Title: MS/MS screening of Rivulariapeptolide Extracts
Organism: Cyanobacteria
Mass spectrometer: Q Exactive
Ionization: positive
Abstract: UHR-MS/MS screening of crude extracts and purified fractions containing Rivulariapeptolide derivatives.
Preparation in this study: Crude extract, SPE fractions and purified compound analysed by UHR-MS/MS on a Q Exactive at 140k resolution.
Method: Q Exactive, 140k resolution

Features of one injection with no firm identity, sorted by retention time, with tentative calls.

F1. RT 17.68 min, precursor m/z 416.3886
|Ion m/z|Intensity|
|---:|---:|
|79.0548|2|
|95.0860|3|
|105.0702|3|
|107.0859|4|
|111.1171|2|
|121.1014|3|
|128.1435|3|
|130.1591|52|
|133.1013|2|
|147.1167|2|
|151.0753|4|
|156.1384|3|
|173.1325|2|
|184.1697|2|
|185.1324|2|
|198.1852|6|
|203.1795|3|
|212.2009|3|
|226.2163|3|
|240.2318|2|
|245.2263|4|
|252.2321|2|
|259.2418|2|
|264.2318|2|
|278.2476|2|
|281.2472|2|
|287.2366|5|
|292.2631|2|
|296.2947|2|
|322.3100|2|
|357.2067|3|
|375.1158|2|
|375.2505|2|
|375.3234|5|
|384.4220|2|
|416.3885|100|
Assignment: Tentative composition C28H50NO+. (p = 0.63).
Peak assignments: 95.0860 C7H11+; 105.0702 C8H9+; 107.0859 C8H11+; 121.1014 C9H13+; 128.1435 C8H18N+; 130.1591 C8H20N+; 156.1384 C9H18NO+; 173.1325 C13H17+; 198.1852 C12H24NO+; 203.1795 C15H23+; 212.2009 C13H26NO+; 226.2163 C14H28NO+ (C14H22 lost); 245.2263 C18H29+ (C10H21NO lost); 259.2418 C19H31+ (C9H19NO lost); 287.2366 C20H31O+ (C8H19N lost); 322.3100 C21H40NO+ (C7H10 lost); 416.3885 C28H50NO+ precursor

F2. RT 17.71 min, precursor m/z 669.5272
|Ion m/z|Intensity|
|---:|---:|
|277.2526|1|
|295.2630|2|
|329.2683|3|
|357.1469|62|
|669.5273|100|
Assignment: Tentative formulas, best first: C37H74NaO8+ 0.25. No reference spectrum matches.

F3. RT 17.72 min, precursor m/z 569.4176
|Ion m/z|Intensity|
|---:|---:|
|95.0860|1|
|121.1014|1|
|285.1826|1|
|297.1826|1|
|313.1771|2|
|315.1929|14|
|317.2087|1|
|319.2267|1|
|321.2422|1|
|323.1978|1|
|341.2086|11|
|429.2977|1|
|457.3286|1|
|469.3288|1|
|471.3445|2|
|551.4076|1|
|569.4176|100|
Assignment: Small ions: 121.1014 C9H13+. Tentative formulas, best first: C34H58NaO5+ 0.35. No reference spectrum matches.

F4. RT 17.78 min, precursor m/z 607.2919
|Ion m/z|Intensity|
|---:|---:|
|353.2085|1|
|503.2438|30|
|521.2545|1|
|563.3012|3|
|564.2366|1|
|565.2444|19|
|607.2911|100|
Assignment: Precursor loses C3H6 to 565.2444, CO2 to 563.3012. Tentative formulas, best first: C23H47N2O16+ 0.31; C36H39N4O5+ 0.21; C35H43O9+ 0.13. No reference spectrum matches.

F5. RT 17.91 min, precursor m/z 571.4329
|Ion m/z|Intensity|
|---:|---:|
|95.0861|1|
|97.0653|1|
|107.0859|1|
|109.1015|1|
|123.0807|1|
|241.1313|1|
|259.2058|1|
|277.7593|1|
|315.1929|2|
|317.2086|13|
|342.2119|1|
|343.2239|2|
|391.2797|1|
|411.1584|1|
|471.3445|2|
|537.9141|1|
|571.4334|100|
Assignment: Tentative formulas, best first: C34H60NaO5+ 0.12. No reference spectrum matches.

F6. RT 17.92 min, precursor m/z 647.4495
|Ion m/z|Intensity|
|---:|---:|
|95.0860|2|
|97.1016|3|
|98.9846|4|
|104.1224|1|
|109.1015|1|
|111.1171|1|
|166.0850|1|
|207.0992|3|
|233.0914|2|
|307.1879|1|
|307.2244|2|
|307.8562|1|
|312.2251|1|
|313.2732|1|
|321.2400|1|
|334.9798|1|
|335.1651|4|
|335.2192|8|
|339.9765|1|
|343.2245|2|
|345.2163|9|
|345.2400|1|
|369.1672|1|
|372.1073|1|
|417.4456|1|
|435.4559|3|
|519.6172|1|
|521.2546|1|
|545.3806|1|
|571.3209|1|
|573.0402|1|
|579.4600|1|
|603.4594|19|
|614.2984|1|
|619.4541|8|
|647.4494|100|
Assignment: Precursor loses CO to 619.4541, CO2 to 603.4594. Small ions: 111.1171 C8H15+, 109.1015 C8H13+, 97.1016 C7H13+, 95.0860 C7H11+. No formula scored well. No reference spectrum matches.

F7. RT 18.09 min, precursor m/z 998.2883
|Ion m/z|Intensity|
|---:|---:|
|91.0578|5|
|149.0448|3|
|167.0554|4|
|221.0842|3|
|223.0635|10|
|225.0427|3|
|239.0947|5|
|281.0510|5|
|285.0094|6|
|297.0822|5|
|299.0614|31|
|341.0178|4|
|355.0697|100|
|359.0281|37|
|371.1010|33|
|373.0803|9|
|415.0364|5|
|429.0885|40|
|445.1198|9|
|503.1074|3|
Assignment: Likely siloxane background ion. (p = 0.95)

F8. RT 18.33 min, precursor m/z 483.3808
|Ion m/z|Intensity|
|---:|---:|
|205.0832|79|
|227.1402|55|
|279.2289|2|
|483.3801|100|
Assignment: Tentative composition C30H52NaO3+. (p = 0.64).
Ranked candidates for C30H52O3 [M+Na]+: Protopanaxadiol, CC(C)=CCCC(C)(O)C1CCC2(C)C1C(O)CC1C3(C)CCC(O)C(C)(C)C3CCC12C 0.14; not listed 0.86
Peak assignments: 205.0832 C10H14NaO3+; 227.1402 C14H20NaO+; 483.3801 C30H52NaO3+ precursor

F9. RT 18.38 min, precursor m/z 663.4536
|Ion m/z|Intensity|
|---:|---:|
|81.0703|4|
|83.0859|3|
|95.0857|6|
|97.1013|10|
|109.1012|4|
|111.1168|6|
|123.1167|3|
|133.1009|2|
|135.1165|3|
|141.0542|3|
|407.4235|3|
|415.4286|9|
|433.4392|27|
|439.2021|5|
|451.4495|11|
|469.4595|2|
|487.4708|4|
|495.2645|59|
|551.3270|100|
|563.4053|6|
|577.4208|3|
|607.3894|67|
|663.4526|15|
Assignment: Likely Tris(2,4-di-tert-butylphenyl)phosphate, CC(C)(C)c1ccc(OP(=O)(Oc2ccc(C(C)(C)C)cc2C(C)(C)C)Oc2ccc(C(C)(C)C)cc2C(C)(C)C)c(C(C)(C)C)c1 (C42H63O4P, [M+H]+).

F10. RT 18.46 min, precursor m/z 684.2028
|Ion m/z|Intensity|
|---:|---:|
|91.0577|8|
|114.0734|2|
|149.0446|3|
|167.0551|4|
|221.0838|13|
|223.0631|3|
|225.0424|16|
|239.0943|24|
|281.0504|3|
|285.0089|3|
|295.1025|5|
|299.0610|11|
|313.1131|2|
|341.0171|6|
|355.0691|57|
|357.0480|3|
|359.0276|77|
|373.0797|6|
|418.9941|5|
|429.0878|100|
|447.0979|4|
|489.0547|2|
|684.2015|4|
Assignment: Likely siloxane background ion. (p = 0.95)

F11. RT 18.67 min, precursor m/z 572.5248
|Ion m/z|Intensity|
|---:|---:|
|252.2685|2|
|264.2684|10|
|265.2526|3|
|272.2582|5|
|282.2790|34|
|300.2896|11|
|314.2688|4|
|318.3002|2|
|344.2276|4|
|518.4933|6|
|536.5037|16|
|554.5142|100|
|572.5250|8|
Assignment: Tentatively the lipid Cer 34:0;O4 (C34H69NO5, [M+H]+). (p = 0.55).
Peak assignments: 264.2684 C18H34N+; 272.2582 C16H34NO2+; 282.2790 C18H36NO+; 300.2896 C18H38NO2+; 518.4933 C34H64NO2+ (3 H2O lost); 536.5037 C34H66NO3+ (2 H2O lost); 554.5142 C34H68NO4+ (H2O lost); 572.5250 C34H70NO5+ precursor

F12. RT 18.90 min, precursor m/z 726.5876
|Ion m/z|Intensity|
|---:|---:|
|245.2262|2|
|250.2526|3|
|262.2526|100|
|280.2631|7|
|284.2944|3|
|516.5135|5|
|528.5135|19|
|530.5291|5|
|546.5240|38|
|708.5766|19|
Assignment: Tentatively the lipid HexCer 36:2;O2 (C42H79NO8, [M+H]+). (p = 0.63).
Peak assignments: 262.2526 C18H32N+; 280.2631 C18H34NO+; 516.5135 C35H66NO+; 528.5135 C36H66NO+ (C6H14O7 lost); 530.5291 C36H68NO+ (C6H12O7 lost); 546.5240 C36H68NO2+ (C6H12O6 lost); 708.5766 C42H78NO7+ (H2O lost)

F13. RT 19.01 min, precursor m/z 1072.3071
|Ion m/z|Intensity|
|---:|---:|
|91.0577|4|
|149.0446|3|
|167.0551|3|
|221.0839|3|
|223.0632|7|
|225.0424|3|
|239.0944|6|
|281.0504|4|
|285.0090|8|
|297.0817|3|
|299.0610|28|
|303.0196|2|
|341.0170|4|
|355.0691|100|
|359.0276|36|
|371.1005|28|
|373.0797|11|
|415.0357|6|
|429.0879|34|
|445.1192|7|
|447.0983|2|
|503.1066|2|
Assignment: Likely siloxane background ion. (p = 0.95)

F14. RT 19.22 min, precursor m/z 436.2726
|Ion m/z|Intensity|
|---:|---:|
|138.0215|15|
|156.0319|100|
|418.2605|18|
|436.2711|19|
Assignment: Tentative composition C21H42NO6S+. (p = 0.60).
Peak assignments: 138.0215 C3H8NO3S+; 156.0319 C3H10NO4S+; 436.2711 C21H42NO6S+ precursor

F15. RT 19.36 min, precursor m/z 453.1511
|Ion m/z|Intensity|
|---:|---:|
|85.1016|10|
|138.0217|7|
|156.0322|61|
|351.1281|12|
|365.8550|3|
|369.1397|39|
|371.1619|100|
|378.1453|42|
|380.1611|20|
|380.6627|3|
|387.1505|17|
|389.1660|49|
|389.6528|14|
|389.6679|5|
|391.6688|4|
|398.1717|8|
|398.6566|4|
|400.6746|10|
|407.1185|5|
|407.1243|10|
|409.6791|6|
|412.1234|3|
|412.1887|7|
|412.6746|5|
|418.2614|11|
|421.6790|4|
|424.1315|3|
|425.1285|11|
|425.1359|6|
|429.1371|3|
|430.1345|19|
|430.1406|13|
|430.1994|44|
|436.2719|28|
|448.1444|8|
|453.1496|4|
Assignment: Small ions: 85.1016 C6H13+. Tentative formulas, best first: C21H29N2O5S2+ 0.08. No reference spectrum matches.

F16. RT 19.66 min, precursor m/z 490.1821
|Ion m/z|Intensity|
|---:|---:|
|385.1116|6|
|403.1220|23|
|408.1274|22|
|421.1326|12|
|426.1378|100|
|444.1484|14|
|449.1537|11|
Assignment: Likely metal adduct ion. (p = 0.61)
